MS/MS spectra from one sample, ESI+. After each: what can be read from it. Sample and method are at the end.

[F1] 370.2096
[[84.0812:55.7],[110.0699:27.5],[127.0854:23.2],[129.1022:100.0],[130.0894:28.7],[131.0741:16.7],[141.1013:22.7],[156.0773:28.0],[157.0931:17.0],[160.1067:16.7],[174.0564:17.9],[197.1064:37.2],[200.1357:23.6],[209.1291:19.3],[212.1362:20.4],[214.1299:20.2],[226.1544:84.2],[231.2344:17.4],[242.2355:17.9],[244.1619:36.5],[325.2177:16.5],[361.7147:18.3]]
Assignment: Low-mass fragments fit 84.0812 C5H10N+. Observed at 155 s.

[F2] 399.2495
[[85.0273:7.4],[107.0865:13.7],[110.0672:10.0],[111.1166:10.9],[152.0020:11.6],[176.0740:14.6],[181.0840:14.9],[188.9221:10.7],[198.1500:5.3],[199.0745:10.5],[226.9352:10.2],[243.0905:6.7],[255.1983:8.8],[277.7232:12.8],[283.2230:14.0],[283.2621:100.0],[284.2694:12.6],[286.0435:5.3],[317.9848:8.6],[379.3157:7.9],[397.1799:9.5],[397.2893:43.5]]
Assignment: Ion formula probably C18H40O7P+. This ion alone may not settle the call. Much of the strong signal is not assigned to this ion. Observed at 423 s.

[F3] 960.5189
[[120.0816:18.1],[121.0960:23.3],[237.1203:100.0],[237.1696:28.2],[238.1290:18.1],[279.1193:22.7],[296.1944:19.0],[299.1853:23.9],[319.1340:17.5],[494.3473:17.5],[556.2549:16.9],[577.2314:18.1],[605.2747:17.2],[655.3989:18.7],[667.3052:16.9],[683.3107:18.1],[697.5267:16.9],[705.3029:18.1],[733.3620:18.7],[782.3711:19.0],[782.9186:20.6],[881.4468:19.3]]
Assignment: Low-mass fragments fit 121.0960 C4H13N2O2+, 120.0816 C8H10N+. Observed at 454 s.

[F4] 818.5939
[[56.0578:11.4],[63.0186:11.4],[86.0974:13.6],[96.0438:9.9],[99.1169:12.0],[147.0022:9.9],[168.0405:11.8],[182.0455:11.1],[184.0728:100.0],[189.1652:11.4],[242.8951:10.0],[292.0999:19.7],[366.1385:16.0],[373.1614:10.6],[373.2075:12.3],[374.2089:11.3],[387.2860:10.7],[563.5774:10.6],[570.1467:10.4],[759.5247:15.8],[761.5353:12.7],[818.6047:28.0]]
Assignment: Precursor loses C3H9N to 759.5247. Low-mass fragments fit 99.1169 C7H15+, 86.0974 C5H12N+. Observed at 497 s.

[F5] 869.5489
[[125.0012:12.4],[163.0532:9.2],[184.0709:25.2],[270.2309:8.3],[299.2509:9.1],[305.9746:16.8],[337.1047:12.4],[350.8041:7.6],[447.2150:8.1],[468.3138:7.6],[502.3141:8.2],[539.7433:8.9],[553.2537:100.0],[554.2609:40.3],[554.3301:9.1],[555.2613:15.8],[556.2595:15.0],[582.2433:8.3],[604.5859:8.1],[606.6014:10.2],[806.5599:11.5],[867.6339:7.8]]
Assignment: Ion formula probably C47H82O12P+. This ion alone may not settle the call. Observed at 528 s.
Assigned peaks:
- 163.0532 C13H7+
- 553.2537 C28H42O9P+
- 554.2609 C28H43O9P+•

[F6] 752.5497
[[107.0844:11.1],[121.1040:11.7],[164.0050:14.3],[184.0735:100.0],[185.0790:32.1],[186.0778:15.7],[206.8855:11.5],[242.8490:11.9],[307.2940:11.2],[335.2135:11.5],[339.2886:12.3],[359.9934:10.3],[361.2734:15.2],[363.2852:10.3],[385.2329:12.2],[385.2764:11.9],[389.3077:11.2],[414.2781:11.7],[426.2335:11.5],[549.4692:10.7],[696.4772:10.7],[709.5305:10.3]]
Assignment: Precursor loses C8H13NO5 to 549.4692. Observed at 551 s.

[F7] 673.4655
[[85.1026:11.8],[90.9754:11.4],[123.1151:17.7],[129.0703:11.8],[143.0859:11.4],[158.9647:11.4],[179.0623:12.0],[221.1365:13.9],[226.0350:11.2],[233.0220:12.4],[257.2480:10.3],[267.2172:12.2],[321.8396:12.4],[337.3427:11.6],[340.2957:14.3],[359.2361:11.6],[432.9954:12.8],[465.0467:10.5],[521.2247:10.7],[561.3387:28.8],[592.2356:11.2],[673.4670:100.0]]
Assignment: Ion formula probably C40H65O8+. Observed at 646 s.

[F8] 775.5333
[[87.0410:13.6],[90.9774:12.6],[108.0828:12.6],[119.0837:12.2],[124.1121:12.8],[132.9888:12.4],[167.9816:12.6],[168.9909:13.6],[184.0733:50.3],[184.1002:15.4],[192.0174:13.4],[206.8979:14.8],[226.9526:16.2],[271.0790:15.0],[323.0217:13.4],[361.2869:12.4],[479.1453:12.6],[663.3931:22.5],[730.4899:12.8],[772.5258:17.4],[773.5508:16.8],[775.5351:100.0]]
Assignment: Low-mass fragments fit 124.1121 C8H14N+. Observed at 702 s.

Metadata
Organism or sample type: Homo sapiens
Acquired on: maXis
Sample: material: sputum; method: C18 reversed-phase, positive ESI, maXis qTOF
Title: Cross Sectional CF Sputum Samples
